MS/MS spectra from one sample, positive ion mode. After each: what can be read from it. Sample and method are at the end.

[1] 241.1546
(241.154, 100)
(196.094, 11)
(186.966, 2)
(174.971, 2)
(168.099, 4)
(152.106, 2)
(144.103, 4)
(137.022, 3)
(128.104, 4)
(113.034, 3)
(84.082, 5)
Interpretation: Tentative composition C12H21N2O3+. This scan alone may not settle the call. It comes off at 23 s.

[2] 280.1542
(223.086, 2)
(222.084, 11)
(221.081, 100) [C12H13O4+]
(213.113, 4) [C11H17O4+]
(206.056, 10)
(204.044, 12)
(186.032, 4)
(178.059, 6)
(177.054, 55) [C10H9O3+]
(156.012, 11)
(149.058, 6)
(146.034, 3)
(145.029, 36) [C9H5O2+]
(124.087, 23)
(122.072, 2)
(117.035, 7)
(108.045, 12) [C6H6NO+]
(92.050, 6) [C6H6N+]
Interpretation: Tentative composition C15H22NO4+. Likely class: Fatty Acyls. This scan alone may not settle the call. It comes off at 173 s.

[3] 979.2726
(450.113, 5)
(449.108, 20) [C21H21O11+]
(370.123, 12)
(369.118, 61) [C17H21O9+]
(352.113, 5)
(351.108, 27) [C17H19O8+]
(291.087, 3)
(288.058, 6)
(287.055, 40) [C15H11O6+]
(225.076, 3)
(208.069, 12)
(207.065, 100) [C11H11O4+]
(175.040, 4)
(127.040, 3)
Interpretation: Tentatively COc1cc(C=CC(=O)OC2C(OC3C(Oc4c(-c5ccc(O)cc5)oc5cc(OC6OC(CO)C(O)C(O)C6O)cc(O)c5c4=O)OC(CO)C(O)C3O)OC(CO)C(O)C2O)cc(OC)c1O or a related isomer (C44H50O25, [M+H]+). Likely class: Flavonoids. It comes off at 197 s.
Ranked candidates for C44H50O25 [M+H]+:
- 0.11 COc1cc(C=CC(=O)OC2C(OC3C(Oc4c(-c5ccc(O)cc5)oc5cc(OC6OC(CO)C(O)C(O)C6O)cc(O)c5c4=O)OC(CO)C(O)C3O)OC(CO)C(O)C2O)cc(OC)c1O
- 0.10 COc1cc(C=CC(=O)OC2C(Oc3c(-c4ccc(O)cc4)oc4cc(OC5OC(CO)C(O)C(O)C5OC5OC(CO)C(O)C(O)C5O)cc(O)c4c3=O)OC(CO)C(O)C2O)cc(OC)c1O
- 0.04 COc1cc(C=CC(=O)OCC2OC(OC3C(Oc4c(-c5ccc(O)cc5)oc5cc(OC6OC(CO)C(O)C(O)C6O)cc(O)c5c4=O)OC(CO)C(O)C3O)C(O)C(O)C2O)cc(OC)c1O
- 0.75 not listed

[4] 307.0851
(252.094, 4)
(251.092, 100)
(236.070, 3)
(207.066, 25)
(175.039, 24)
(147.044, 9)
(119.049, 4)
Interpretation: Reads as metal adduct ion. It comes off at 182 s.

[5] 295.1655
(208.068, 8)
(207.066, 100) [C11H11O4+ (piece *C(=O)C=Cc1cc(OC)c(O)c(OC)c1)]
(179.071, 7) [C10H11O3+ (piece *C=Cc1cc(OC)c(O)c(OC)c1)]
(176.043, 13)
(175.039, 88)
(164.046, 2)
(157.040, 9) [C9H5N2O+]
(148.049, 6)
(147.045, 50) [C9H7O2+ coumaroyl acylium]
(119.050, 27) [C8H7O+]
(91.055, 7) [C7H7+ benzyl/tropylium]
Interpretation: Likely Sinapoylputrescine, COc1cc(C=CC(=O)NCCCCN)cc(OC)c1O (C15H22N2O4, [M+H]+). It comes off at 170 s.
Ranked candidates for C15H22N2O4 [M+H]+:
- 0.77 Sinapoylputrescine, COc1cc(C=CC(=O)NCCCCN)cc(OC)c1O
- 0.23 not listed

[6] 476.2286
(476.228, 2) [C25H34NO8+ precursor]
(417.156, 6) [C22H25O8+]
(222.084, 14)
(221.081, 100) [C12H13O4+]
(177.055, 11) [C10H9O3+]
(145.029, 4) [C9H5O2+]
Interpretation: Tentative composition C25H34NO8+. It comes off at 202 s.

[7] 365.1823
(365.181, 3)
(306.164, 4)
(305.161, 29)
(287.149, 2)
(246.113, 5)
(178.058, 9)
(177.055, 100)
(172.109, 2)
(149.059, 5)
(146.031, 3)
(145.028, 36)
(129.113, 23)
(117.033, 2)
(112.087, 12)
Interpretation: Losses from the precursor: C2H4O2 to 305.161. Low-mass fragments fit 129.113 C5H13N4+, 112.087 C5H10N3+. Tentative formulas, best first: C17H25N4O5+, score 0.21. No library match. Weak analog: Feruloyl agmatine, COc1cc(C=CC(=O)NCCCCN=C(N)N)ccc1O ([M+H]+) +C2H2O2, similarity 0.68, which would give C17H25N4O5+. It comes off at 203 s.

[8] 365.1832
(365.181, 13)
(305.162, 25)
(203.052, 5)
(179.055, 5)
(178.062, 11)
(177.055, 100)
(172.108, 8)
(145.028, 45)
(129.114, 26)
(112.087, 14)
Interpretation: Losses from the precursor: C2H4O2 to 305.162. Low-mass fragments fit 172.108 C7H14N3O2+. No confident formula. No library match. It comes off at 182 s.

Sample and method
Source given for the study: food metagenome
Mass spectrometer: maXis
Sample: material: Grain_mixtures_zoo_foods_other_plant; method: C18 reverse phase UHPLC, ESI positive, Bruker maXis impact HD; setting: solid material, frozen; extract: ethanol-water (19:1); food category: food_source_complex
Title: GFOP - Food - Beverage - Data set 1
Keywords: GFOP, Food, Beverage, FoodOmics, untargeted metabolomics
